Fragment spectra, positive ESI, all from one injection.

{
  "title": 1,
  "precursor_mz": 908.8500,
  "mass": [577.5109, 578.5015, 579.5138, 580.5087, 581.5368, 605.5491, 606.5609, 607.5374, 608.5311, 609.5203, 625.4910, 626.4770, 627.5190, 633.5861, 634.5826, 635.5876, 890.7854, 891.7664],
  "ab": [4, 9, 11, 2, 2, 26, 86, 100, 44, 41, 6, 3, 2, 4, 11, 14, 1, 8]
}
Best ion formula, uncertain: C57H112NO6+. The selected precursor is its M+2 isotope peak. Eluted at 29.2 min.

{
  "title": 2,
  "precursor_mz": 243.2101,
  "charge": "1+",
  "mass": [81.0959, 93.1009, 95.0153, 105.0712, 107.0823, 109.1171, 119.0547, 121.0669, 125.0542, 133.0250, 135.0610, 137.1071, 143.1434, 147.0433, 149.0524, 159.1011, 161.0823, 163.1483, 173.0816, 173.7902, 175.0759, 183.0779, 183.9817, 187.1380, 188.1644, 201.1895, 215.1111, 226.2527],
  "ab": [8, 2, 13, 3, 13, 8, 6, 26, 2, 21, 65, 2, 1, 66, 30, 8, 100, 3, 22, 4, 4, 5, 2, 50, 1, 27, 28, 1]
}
Composition C18H27+; not identified further. A better scan would help confirm this. Much of the strong signal is not assigned to this ion. Eluted at 29.0 min.

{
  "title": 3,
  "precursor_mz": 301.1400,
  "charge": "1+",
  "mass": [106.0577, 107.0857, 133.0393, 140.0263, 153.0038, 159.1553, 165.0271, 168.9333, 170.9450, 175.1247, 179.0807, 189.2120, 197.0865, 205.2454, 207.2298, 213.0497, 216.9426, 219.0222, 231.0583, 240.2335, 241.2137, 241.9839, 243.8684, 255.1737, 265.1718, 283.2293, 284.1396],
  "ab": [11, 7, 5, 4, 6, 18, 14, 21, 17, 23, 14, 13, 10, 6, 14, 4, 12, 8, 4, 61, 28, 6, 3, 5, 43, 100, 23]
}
Best ion formula, uncertain: C16H22NaO4+. A better scan would help confirm this. Eluted at 29.2 min.

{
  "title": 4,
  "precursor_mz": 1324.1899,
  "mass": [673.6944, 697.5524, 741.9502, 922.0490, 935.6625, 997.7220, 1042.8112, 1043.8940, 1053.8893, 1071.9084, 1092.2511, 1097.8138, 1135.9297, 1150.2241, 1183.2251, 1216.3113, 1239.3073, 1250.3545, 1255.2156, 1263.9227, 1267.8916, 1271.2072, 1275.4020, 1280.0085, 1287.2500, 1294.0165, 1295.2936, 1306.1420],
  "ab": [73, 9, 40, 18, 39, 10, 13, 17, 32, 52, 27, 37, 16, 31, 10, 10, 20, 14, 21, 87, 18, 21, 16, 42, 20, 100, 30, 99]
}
Best ion formula, uncertain: C90H156NaO4+. Another ion of the same compound would help confirm this. Eluted at 29.0 min.

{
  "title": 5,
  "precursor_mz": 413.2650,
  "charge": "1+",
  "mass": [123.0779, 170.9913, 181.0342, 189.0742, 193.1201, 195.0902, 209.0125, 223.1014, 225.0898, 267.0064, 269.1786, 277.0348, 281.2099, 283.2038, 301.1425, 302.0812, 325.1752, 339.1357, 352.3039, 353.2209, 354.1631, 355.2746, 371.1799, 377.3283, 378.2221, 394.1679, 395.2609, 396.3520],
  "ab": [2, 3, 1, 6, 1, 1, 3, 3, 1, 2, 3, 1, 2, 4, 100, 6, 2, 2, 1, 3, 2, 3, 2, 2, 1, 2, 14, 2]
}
Best ion formula, uncertain: C24H38NaO4+. Eluted at 29.5 min.

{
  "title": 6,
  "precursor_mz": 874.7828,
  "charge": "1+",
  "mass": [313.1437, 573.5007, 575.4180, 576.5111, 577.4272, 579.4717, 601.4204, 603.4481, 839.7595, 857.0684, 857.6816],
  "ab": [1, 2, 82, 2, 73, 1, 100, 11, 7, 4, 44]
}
Best ion formula, uncertain: C55H104NO6+. A better scan would help confirm this. Much of the strong signal is not assigned to this ion. Eluted at 29.6 min.

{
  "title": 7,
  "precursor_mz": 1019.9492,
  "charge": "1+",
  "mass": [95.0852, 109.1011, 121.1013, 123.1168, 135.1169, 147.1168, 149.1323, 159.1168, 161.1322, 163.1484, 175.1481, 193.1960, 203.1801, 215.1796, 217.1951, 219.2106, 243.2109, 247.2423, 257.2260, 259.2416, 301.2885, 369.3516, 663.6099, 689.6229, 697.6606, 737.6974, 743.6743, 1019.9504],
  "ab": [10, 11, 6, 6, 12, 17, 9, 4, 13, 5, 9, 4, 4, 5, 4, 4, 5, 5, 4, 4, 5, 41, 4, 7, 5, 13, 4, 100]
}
C72H123O2+; most likely C72H122O2 as [M+H]+. No structure assigned. A better scan would help confirm this. Eluted at 29.0 min.
Peak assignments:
  95.0852 C7H11+
  109.1011 C8H13+
  121.1013 C9H13+
  123.1168 C9H15+
  135.1169 C10H15+
  147.1168 C11H15+
  149.1323 C11H17+
  159.1168 C12H15+
  161.1322 C12H17+
  163.1484 C12H19+
  175.1481 C13H19+
  203.1801 C15H23+
  215.1796 C16H23+
  217.1951 C16H25+
  219.2106 C16H27+
  243.2109 C18H27+
  247.2423 C18H31+
  257.2260 C19H29+
  259.2416 C19H31+
  301.2885 C22H37+
  369.3516 C27H45+
  689.6229 C48H81O2+
  737.6974 C54H89+
  1019.9504 precursor
Chance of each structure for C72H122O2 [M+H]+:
  CC(C)CCCC(C)C1CCC2C3CC=C4CC(CCCCCCCCC=CCCCCCCCC(=O)OC5CCC6(C)C(=CCC7C6CCC6(C)C(C(C)CCCC(C)C)CCC76)C5)CCC4(C)C3CCC12C 0.25
  none of these 0.75

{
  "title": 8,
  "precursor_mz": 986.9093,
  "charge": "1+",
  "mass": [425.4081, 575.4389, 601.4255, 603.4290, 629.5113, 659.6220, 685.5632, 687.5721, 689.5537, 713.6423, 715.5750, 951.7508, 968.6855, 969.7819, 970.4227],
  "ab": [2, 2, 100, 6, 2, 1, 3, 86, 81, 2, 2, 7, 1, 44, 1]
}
Best ion formula, uncertain: C63H120NO6+. Much of the strong signal is not assigned to this ion. Eluted at 30.0 min.

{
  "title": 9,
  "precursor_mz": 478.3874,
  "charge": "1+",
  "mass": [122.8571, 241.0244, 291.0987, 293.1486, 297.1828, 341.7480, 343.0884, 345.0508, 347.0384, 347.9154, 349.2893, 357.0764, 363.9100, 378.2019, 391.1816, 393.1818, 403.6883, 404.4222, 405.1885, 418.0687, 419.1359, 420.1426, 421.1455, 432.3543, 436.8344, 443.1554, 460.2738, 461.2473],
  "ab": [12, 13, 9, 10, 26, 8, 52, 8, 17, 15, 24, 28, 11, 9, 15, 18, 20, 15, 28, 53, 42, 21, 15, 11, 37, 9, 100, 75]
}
Best ion formula, uncertain: C29H52NO4+. Much of the strong signal is not assigned to this ion. Eluted at 29.5 min.

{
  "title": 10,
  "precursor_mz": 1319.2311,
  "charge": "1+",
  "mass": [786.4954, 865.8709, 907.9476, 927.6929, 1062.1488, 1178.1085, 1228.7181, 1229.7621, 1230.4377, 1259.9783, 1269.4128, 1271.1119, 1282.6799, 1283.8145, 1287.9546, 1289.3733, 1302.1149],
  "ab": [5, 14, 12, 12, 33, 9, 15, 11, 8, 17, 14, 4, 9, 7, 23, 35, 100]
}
Composition C90H160NO4+; not identified further. Another ion of the same compound would help confirm this. Much of the strong signal is not assigned to this ion. Eluted at 29.0 min.

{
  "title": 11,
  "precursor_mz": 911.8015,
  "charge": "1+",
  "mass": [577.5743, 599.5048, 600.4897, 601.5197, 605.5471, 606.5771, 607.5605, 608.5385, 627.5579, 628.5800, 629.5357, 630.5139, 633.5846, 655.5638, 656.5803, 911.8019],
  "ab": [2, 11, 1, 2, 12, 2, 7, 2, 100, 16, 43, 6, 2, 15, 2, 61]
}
Composition C57H108NaO6+; not identified further. A better scan would help confirm this. Eluted at 29.2 min.

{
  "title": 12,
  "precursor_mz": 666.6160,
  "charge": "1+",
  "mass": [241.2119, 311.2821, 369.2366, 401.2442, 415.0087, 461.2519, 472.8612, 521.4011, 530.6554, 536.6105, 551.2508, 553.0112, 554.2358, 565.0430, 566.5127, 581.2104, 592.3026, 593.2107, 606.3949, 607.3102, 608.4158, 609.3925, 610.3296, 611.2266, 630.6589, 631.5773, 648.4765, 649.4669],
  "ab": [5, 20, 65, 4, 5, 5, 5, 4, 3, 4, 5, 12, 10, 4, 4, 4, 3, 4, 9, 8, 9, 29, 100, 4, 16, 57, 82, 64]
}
Best ion formula, uncertain: C45H80NO2+. A better scan would help confirm this. Much of the strong signal is not assigned to this ion. Eluted at 29.5 min.

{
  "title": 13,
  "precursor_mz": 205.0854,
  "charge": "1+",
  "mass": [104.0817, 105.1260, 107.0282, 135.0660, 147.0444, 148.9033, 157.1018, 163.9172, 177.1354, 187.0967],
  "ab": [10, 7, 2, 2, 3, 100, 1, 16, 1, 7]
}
Best ion formula, uncertain: C12H13O3+. A better scan would help confirm this. Much of the strong signal is not assigned to this ion. Eluted at 29.4 min.

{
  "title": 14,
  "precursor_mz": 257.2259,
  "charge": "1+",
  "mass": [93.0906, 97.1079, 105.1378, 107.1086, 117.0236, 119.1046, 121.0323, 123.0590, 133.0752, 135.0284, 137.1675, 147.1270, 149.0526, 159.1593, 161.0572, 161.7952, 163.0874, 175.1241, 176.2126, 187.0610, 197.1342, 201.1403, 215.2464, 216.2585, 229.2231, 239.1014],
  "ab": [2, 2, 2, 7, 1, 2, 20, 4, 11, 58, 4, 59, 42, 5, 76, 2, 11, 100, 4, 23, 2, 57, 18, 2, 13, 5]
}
Composition C19H29+; not identified further. A better scan would help confirm this. Much of the strong signal is not assigned to this ion. Eluted at 29.0 min.

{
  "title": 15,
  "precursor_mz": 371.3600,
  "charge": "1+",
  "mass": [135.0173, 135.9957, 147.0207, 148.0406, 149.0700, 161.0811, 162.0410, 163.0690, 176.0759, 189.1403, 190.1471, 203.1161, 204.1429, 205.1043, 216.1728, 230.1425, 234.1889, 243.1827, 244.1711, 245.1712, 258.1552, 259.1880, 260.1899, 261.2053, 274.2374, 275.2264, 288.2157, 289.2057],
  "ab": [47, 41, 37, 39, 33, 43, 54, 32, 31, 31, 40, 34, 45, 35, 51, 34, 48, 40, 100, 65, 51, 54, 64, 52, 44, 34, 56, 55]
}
Small ions: 162.0410 C6H4N5O+, 161.0811 C7H13O4+. Eluted at 28.9 min.

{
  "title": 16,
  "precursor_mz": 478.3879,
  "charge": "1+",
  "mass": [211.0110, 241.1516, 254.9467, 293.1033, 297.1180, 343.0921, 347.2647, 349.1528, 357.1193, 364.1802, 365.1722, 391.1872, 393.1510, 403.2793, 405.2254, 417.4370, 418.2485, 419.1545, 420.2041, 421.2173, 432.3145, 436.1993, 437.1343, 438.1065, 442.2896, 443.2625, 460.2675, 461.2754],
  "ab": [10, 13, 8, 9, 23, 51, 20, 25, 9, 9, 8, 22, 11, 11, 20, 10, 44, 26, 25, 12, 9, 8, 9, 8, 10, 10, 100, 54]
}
Best ion formula, uncertain: C29H52NO4+. Much of the strong signal is not assigned to this ion. Eluted at 29.9 min.

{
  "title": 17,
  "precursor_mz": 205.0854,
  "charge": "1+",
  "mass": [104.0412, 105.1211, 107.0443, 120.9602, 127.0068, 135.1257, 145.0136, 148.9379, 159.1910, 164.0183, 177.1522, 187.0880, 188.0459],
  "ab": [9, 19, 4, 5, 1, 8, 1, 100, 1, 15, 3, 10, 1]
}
Best ion formula, uncertain: C12H13O3+. A better scan would help confirm this. Much of the strong signal is not assigned to this ion. Eluted at 29.8 min.

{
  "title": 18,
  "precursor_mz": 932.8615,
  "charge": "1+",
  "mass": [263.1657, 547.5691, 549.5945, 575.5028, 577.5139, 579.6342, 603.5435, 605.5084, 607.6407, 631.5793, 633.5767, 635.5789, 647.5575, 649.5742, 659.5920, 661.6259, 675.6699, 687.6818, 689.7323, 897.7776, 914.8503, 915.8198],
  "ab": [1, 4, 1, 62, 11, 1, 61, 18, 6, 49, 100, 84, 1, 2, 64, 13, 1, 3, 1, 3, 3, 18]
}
Composition C59H114NO6+; not identified further. Eluted at 29.3 min.

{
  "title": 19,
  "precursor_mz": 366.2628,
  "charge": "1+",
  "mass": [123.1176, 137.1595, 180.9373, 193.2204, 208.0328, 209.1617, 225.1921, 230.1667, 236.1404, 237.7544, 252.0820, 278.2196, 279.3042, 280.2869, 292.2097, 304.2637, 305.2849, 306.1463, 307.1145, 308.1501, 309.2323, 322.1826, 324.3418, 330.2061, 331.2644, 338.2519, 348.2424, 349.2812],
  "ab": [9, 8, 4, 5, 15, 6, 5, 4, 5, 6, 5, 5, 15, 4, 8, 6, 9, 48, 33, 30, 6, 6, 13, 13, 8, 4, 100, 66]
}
Best ion formula, uncertain: C21H36NO4+. Much of the strong signal is not assigned to this ion. Eluted at 29.7 min.

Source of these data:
Mass spectrometer: LTQ Velos ETD
Run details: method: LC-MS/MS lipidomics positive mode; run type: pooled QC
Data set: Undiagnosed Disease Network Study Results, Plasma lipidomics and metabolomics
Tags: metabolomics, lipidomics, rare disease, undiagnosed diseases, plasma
